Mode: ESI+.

{"id": 1, "precursor_mz": 304.1214, "z": "1+", "peak_list": [[84.0814, 28, "C5H10N+"], [85.0113, 21, "C4H5S+"], [93.0704, 40, "C7H9+"], [127.0578, 23, "C7H11S+"], [146.0270, 75, "C5H8NO2S+"], [151.0575, 12, "C9H11S+"], [158.0271, 29, "C6H8NO2S+"], [180.1017, 11, "C10H14NO2+"], [181.1090, 12, "C10H15NO2+•"], [182.1174, 12, "C10H16NO2+"], [199.0787, 24, "C10H15O2S+"], [204.0326, 15, "C7H10NO4S+"], [216.0329, 18, "C8H10NO4S+ loss of C5H12O"], [226.0895, 40, "C11H16NO2S+ loss of C2H6O3"], [240.1043, 21], [258.1151, 17], [286.1107, 54, "C13H20NO4S+ loss of H2O"], [304.1210, 100, "C13H22NO5S+ (precursor)"]]}
ID: C13H22NO5S+; most likely C13H21NO5S as [M+H]+. No structure assigned. It comes off at 2.8 min.

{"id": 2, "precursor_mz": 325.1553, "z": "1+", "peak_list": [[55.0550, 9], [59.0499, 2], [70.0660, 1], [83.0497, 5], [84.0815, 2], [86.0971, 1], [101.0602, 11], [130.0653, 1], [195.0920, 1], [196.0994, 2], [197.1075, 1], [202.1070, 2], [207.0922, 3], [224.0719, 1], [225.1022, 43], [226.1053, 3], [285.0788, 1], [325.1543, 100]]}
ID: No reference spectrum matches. Formula candidates: C16H22FN2O4+, score 0.76. If right, neutral C16H21FN2O4, [M+H]+. If C16H22FN2O4+: main product ions: 225.1022 C14H13N2O+, 202.1070 C9H16NO4+, 101.0602 C5H9O2+, 84.0815 C5H10N+, 83.0497 C5H7O+, 59.0499 C3H7O+, 55.0550 C4H7+. It comes off at 2.7 min.

{"id": 3, "precursor_mz": 273.1597, "z": "1+", "peak_list": [[50.9325, 1], [69.0707, 1, "C5H9+"], [70.0660, 3, "C4H8N+"], [72.0814, 2, "C4H10N+"], [84.0812, 9, "C5H10N+"], [86.0966, 2, "C5H12N+"], [101.0607, 1, "C5H9O2+"], [110.0711, 1], [116.0706, 2, "C5H10NO2+"], [130.0860, 1, "C6H12NO2+"], [134.0361, 1, "C8H6O2+•"], [173.1075, 3, "C11H13N2+"], [196.1083, 4], [202.0613, 3], [209.1162, 2], [228.1014, 2, "C14H14NO2+ loss of C2H7N"], [246.0506, 4], [273.1594, 100, "C16H21N2O2+ (precursor)"]]}
ID: Ion formula probably C16H21N2O2+. This scan alone may not settle the call. It comes off at 2.6 min.

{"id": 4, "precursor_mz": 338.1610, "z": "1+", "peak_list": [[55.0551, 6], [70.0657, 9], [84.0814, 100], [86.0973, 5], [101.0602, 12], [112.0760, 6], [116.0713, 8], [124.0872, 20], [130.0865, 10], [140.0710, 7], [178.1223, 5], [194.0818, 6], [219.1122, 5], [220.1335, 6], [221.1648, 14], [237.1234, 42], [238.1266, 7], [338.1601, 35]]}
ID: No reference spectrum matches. No confident formula. Small ions: 140.0710 C7H10NO2+, 130.0865 C6H12NO2+, 124.0872 C6H10N3+, 112.0760 C6H10NO+, 101.0602 C5H9O2+, 84.0814 C5H10N+, 70.0657 C4H8N+. Possible markers: 84.0814 (lysine or pipecolate immonium). It comes off at 2.5 min.

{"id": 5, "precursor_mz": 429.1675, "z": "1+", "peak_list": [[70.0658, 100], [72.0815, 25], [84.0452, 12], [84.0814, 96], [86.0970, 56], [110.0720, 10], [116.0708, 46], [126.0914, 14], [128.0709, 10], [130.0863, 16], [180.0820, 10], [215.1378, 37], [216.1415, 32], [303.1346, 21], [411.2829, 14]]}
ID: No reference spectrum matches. No confident formula. Small ions: 130.0863 C6H12NO2+, 128.0709 C6H10NO2+, 126.0914 C7H12NO+, 116.0708 C5H10NO2+, 86.0970 C5H12N+, 84.0814 C5H10N+. Possible markers: 86.0970 (leucine or isoleucine immonium), 84.0814 (lysine or pipecolate immonium). It comes off at 2.8 min.

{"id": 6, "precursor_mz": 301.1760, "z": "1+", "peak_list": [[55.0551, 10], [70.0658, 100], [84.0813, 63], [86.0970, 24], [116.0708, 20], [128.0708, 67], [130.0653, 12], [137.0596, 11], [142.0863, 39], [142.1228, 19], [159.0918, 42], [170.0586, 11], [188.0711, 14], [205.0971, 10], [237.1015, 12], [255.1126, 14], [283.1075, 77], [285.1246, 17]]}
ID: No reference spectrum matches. No confident formula. Small ions: 142.1228 C8H16NO+, 142.0863 C7H12NO2+, 128.0708 C6H10NO2+, 116.0708 C5H10NO2+, 86.0970 C5H12N+, 84.0813 C5H10N+. Possible markers: 86.0970 (leucine or isoleucine immonium), 84.0813 (lysine or pipecolate immonium). It comes off at 2.5 min.

{"id": 7, "precursor_mz": 311.1965, "z": "1+", "peak_list": [[70.0658, 45, "C4H8N+"], [72.0814, 31, "C4H10N+"], [84.0814, 100, "C5H10N+"], [86.0966, 28, "C5H12N+"], [101.0599, 19, "C5H9O2+"], [116.0710, 27, "C5H10NO2+"], [120.0807, 19, "C8H10N+"], [130.0860, 18, "C6H12NO2+"], [131.0497, 15, "C9H7O+"], [133.0314, 13], [139.1159, 15], [194.1179, 27, "C11H16NO2+"], [231.0919, 23], [238.1006, 14], [249.1031, 45], [265.0973, 22], [267.1125, 21], [275.0815, 21]]}
ID: Ion formula probably C16H27N2O4+. This spectrum alone may not be enough to confirm it. It comes off at 2.7 min.

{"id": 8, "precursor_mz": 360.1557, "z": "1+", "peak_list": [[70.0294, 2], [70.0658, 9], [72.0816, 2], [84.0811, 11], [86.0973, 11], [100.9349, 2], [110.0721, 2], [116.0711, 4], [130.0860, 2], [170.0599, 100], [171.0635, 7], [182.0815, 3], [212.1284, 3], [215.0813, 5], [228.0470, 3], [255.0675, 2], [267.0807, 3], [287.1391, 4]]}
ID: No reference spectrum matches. Formula candidates: C18H22N3O5+, score 0.11. Small ions: 84.0811 C5H10N+. It comes off at 2.9 min.

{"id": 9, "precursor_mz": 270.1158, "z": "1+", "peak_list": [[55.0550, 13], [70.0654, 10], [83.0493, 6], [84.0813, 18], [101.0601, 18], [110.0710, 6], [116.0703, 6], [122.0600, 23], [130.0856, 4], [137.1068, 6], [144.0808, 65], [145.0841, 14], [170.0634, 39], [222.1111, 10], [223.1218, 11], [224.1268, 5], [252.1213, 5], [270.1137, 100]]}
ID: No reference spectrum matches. Formula candidates: C13H20NO3S+, score 0.39. Small ions: 122.0600 C7H8NO+, 116.0703 C5H10NO2+, 110.0710 C5H8N3+, 101.0601 C5H9O2+, 84.0813 C5H10N+, 83.0493 C5H7O+, 70.0654 C4H8N+. Possible markers: 84.0813 (lysine or pipecolate immonium), 70.0654 (proline immonium). It comes off at 2.4 min.

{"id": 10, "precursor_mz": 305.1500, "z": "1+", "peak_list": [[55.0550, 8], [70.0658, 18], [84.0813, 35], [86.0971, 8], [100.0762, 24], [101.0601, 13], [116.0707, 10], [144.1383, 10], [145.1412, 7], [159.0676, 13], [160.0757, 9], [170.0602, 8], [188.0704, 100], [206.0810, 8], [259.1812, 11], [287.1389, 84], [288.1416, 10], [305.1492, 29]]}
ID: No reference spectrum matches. Formula candidates: C16H21N2O4+, score 0.72. If right, neutral C16H20N2O4, [M+H]+. If C16H21N2O4+: fragments: 287.1389 C16H19N2O3+, 206.0810 C11H12NO3+, 188.0704 C11H10NO2+, 170.0602 C11H8NO+, 160.0757 C10H10NO+, 116.0707 C5H10NO2+, 101.0601 C5H9O2+, 100.0762 C5H10NO+, 86.0971 C5H12N+, 84.0813 C5H10N+, 70.0658 C4H8N+, 55.0550 C4H7+. It comes off at 2.5 min.

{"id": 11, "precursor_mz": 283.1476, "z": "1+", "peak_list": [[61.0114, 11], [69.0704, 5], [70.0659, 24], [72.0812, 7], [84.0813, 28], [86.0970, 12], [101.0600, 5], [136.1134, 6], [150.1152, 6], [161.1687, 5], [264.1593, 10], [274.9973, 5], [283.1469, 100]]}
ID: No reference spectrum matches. No confident formula. Small ions: 101.0600 C5H9O2+, 86.0970 C5H12N+, 84.0813 C5H10N+, 72.0812 C4H10N+, 69.0704 C5H9+. Possible markers: 86.0970 (leucine or isoleucine immonium), 84.0813 (lysine or pipecolate immonium). It comes off at 2.9 min.

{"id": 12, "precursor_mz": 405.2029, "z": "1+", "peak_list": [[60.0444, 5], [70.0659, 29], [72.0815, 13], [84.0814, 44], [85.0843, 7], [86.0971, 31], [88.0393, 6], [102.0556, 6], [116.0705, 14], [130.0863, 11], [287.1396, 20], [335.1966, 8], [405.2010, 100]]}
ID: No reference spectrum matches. No confident formula. Small ions: 130.0863 C6H12NO2+, 116.0705 C5H10NO2+, 102.0556 C4H8NO2+, 88.0393 C3H6NO2+, 60.0444 C2H6NO+. It comes off at 2.8 min.

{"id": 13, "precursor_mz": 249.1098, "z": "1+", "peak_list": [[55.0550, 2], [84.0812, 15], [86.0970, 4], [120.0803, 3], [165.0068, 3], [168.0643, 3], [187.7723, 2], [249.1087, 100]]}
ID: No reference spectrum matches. No confident formula. Small ions: 86.0970 C5H12N+, 84.0812 C5H10N+. Possible markers: 86.0970 (leucine or isoleucine immonium), 84.0812 (lysine or pipecolate immonium). It comes off at 2.7 min.

{"id": 14, "precursor_mz": 316.2121, "z": "1+", "peak_list": [[55.0551, 12, "C4H7+"], [70.0658, 18, "C4H8N+"], [72.0815, 10, "C4H10N+"], [84.0814, 67, "C5H10N+"], [86.0970, 23, "C5H12N+"], [100.0762, 14, "C5H10NO+"], [101.0601, 20, "C5H9O2+"], [112.0761, 33, "C6H10NO+"], [116.0710, 12, "C5H10NO2+"], [120.0805, 9, "C8H10N+"], [130.0865, 100, "C6H12NO2+"], [138.0910, 13, "C8H12NO+"], [140.0707, 33, "C7H10NO2+"], [156.1018, 16, "C8H14NO2+"], [167.0339, 13, "C8H7O4+"], [253.1396, 10], [258.1133, 12], [316.2141, 80, "C16H30NO5+ (precursor)"]]}
ID: Ion formula probably C16H30NO5+. This scan alone may not settle the call. It comes off at 2.8 min.

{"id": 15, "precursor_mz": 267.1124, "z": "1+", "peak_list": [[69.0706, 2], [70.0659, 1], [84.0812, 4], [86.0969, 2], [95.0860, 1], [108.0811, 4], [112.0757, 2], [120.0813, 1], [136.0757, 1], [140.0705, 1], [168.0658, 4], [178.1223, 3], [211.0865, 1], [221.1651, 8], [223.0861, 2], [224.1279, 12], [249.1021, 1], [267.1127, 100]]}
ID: Ion formula probably C16H15N2O2+. This ion alone may not settle the call. It comes off at 2.6 min.

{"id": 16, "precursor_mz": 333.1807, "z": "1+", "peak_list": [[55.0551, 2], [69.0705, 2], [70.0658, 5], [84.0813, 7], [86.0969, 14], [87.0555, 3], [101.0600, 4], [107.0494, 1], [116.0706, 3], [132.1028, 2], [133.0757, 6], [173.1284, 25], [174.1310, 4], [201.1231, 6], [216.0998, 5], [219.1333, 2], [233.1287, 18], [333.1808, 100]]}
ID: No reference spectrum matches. Formula candidates: C18H25N2O4+, score 0.82. If right, neutral C18H24N2O4, [M+H]+. If C18H25N2O4+: peaks explained: 233.1287 C13H17N2O2+, 219.1333 C9H19N2O4+, 201.1231 C9H17N2O3+, 173.1284 C8H17N2O2+, 133.0757 C8H9N2+, 132.1028 C6H14NO2+, 116.0706 C5H10NO2+, 107.0494 C7H7O+, 101.0600 C5H9O2+, 87.0555 C3H7N2O+, 86.0969 C5H12N+, 84.0813 C5H10N+, 70.0658 C4H8N+, 69.0705 C5H9+, 55.0551 C4H7+. It comes off at 2.7 min.

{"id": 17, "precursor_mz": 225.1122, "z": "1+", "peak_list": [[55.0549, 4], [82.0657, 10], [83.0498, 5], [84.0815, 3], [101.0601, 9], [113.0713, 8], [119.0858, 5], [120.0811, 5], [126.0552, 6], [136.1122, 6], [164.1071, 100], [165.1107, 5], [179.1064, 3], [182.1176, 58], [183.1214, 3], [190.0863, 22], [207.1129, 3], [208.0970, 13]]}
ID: Ion formula probably C12H17O4+. This ion alone may not settle the call. Much of the strong signal is not assigned to this ion. It comes off at 2.7 min.

{"id": 18, "precursor_mz": 226.1070, "z": "1+", "peak_list": [[55.0550, 13, "C4H7+"], [59.0499, 4, "C3H7O+"], [67.0547, 4, "C5H7+"], [70.0656, 5, "C4H8N+"], [83.0496, 9, "C5H7O+"], [84.0813, 19, "C5H10N+"], [86.0970, 11, "C5H12N+"], [87.9193, 3], [101.0599, 33, "C5H9O2+"], [110.0715, 5], [124.1123, 4, "C8H14N+"], [126.0551, 53, "C6H8NO2+"], [134.0954, 3], [164.1072, 5, "C10H14NO+ loss of CH2O3"], [180.1021, 7, "C10H14NO2+ loss of CH2O2"], [207.1488, 19], [208.1530, 5], [226.1073, 100, "C11H16NO4+ (precursor)"]]}
ID: Ion formula C11H16NO4+; adduct and structure open. This scan alone may not settle the call. It comes off at 2.4 min.

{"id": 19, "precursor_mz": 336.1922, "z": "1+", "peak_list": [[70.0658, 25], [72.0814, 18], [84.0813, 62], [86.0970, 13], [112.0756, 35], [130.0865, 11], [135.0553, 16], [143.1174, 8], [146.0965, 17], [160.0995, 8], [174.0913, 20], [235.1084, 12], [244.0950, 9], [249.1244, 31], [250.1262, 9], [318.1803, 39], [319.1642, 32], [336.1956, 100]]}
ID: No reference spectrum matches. No confident formula. Small ions: 146.0965 C10H12N+, 130.0865 C6H12NO2+, 112.0756 C6H10NO+, 86.0970 C5H12N+, 84.0813 C5H10N+, 72.0814 C4H10N+. Possible markers: 86.0970 (leucine or isoleucine immonium), 84.0813 (lysine or pipecolate immonium). It comes off at 2.5 min.

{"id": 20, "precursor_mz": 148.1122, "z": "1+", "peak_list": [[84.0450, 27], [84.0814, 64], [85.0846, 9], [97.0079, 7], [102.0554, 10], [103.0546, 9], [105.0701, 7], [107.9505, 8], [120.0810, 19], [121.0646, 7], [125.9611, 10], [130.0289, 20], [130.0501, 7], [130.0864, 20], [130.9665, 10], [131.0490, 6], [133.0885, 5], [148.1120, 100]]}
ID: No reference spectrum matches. No confident formula. Mass differences fit C2H4 to 120.0810, C2H7N to 103.0546. Small ions: 120.0810 C8H10N+, 105.0701 C8H9+, 103.0546 C8H7+, 84.0814 C5H10N+. Possible markers: 120.0810 (phenylalanine immonium), 84.0814 (lysine or pipecolate immonium). It comes off at 2.5 min.

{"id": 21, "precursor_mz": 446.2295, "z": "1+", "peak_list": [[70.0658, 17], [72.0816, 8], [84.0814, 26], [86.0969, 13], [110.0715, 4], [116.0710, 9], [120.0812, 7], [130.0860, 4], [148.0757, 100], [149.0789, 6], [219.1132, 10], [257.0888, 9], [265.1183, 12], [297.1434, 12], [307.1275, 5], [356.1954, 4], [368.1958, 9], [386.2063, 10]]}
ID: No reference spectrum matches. No confident formula. Small ions: 120.0812 C8H10N+, 116.0710 C5H10NO2+, 86.0969 C5H12N+, 84.0814 C5H10N+. Possible markers: 84.0814 (lysine or pipecolate immonium). It comes off at 2.8 min.

{"id": 22, "precursor_mz": 541.3386, "z": "1+", "peak_list": [[64.0595, 7], [70.0658, 14, "C4H8N+"], [72.0817, 6, "C4H10N+"], [84.0814, 28, "C5H10N+"], [112.1125, 34, "C7H14N+"], [116.0705, 12, "C5H10NO2+"], [129.1389, 30, "C7H17N2+"], [151.0757, 15, "C9H11O2+"], [171.9388, 7], [191.0701, 100, "C11H11O3+"], [248.1274, 22, "C12H16N4O2+•"], [287.2153, 8], [319.2021, 11, "C18H27N2O3+"], [377.2539, 14, "C20H33N4O3+"], [541.3389, 61, "C30H45N4O5+ (precursor)"]]}
ID: C30H45N4O5+; most likely C30H44N4O5 as [M+H]+. No structure assigned. It comes off at 2.6 min.

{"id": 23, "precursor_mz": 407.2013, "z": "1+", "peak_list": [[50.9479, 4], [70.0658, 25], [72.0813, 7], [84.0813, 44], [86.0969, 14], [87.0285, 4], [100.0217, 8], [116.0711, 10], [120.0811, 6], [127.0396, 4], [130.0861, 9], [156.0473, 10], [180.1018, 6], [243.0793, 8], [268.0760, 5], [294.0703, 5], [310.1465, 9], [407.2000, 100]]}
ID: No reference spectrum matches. No confident formula. Small ions: 130.0861 C6H12NO2+, 127.0396 C6H7O3+, 120.0811 C8H10N+, 116.0711 C5H10NO2+, 86.0969 C5H12N+, 84.0813 C5H10N+, 72.0813 C4H10N+. Possible markers: 86.0969 (leucine or isoleucine immonium), 84.0813 (lysine or pipecolate immonium). It comes off at 2.5 min.

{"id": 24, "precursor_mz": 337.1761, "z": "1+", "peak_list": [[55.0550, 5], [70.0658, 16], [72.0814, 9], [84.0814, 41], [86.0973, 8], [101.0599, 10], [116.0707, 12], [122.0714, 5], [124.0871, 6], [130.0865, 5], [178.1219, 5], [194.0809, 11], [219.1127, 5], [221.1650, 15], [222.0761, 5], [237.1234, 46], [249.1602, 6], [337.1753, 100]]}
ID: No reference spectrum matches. No confident formula. Small ions: 130.0865 C6H12NO2+, 124.0871 C6H10N3+, 122.0714 C6H8N3+, 116.0707 C5H10NO2+, 101.0599 C5H9O2+, 84.0814 C5H10N+, 72.0814 C4H10N+. Possible markers: 84.0814 (lysine or pipecolate immonium). It comes off at 2.5 min.

{"id": 25, "precursor_mz": 248.0895, "z": "1+", "peak_list": [[70.0658, 3, "C4H8N+"], [79.0548, 2, "C6H7+"], [84.0814, 13, "C5H10N+"], [84.9601, 5], [86.0969, 4, "C5H12N+"], [101.9434, 2], [112.0764, 2, "C6H10NO+"], [121.0648, 2, "C8H9O+"], [124.0856, 2], [137.0236, 3, "C7H5O3+"], [148.1120, 2], [149.0600, 3, "C9H9O2+ loss of C2H6NNaO2"], [230.0780, 4], [236.7783, 2], [238.0385, 7], [248.0894, 100, "C11H15NNaO4+ (precursor)"]]}
ID: C11H15NNaO4+; most likely C11H15NO4 as [M+Na]+. No structure assigned. This scan alone may not settle the call. It comes off at 2.5 min.
Candidates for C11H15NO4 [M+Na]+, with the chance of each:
- Etilevodopa, CCOC(=O)C(N)Cc1ccc(O)c(O)c1 (21%)
- COC(=O)C1=C(C)NC(C)=C(C(=O)OC)C1 (3%)
- something else (76%)

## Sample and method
Organism or sample type: Rattus norvegicus
Instrument: Q Exactive
This injection: time: time point 1; extract: methanol-water methanol-water (1:1); latitude and longitude as deposited: 42.06 N, 87.67 W; method: C18 reverse phase, positive mode, Q Exactive; material: feces; strain: Sprague Dawley; treatment: control diet
Study: ONR Primary - Stool and Plasma
